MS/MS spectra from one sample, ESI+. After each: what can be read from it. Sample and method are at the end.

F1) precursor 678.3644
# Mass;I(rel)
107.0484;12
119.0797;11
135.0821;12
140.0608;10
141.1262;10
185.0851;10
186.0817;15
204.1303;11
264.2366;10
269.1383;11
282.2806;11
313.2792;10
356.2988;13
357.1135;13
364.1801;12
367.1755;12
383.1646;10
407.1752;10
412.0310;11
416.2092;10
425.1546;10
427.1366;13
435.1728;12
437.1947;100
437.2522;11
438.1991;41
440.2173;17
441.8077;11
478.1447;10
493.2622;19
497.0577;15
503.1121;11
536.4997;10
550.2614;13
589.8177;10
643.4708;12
Tentative composition C39H52NO9+. This ion alone may not settle the call. Retention 6.2 min.

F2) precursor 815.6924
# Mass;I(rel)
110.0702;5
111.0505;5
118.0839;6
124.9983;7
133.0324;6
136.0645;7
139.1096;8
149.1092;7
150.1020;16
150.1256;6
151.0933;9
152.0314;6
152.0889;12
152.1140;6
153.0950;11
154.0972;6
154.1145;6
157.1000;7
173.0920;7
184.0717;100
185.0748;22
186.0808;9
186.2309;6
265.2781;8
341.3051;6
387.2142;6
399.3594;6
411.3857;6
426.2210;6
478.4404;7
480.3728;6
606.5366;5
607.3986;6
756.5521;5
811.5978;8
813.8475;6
By mass alone: 150.1020 C8H12N3+. No confident formula. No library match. Retention 11.2 min.

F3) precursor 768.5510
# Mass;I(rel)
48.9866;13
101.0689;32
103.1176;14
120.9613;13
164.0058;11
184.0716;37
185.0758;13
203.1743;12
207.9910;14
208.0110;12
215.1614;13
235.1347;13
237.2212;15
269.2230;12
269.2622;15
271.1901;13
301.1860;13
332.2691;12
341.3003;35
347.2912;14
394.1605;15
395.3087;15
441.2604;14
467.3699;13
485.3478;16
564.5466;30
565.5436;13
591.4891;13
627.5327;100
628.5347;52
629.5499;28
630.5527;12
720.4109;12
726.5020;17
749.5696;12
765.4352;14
Tentative composition C43H79NO8P+. Class: Glycerophospholipids. Estimated probability 0.81. Retention 11.6 min.
Peak assignments: 184.0716 = C9H12O4+• | 207.9910 = C9H5O4P+• | 235.1347 = C17H17N+• | 237.2212 = C16H29O+ | 271.1901 = C15H27O4+ | 441.2604 = C20H42O8P+ | 467.3699 = C28H51O5+ | 591.4891 = C37H68O3P+ | 627.5327 = C41H71O4+ | 629.5499 = C41H73O4+ | 726.5020 = C40H73NO8P+ (C3H6 lost)

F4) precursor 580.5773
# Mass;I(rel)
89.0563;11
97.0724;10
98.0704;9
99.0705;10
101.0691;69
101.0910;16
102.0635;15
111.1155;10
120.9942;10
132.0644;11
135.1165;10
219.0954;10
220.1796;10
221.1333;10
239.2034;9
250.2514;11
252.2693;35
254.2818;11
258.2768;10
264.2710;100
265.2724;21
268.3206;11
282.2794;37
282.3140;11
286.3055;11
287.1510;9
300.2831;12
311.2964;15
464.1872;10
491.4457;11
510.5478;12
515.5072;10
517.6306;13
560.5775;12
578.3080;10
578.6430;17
By mass alone: 135.1165 C10H15+, 132.0644 C5H10NO3+, 98.0704 C4H8N3+. No confident formula. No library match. Retention 13.1 min.

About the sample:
Source given for the study: Pseudomonas aeruginosa group
Mass spectrometer: maXis
Setting: pH 8.5
Material: sputum culture in artificial CF medium
Health: cystic fibrosis
Project: WinCF pH Experiments
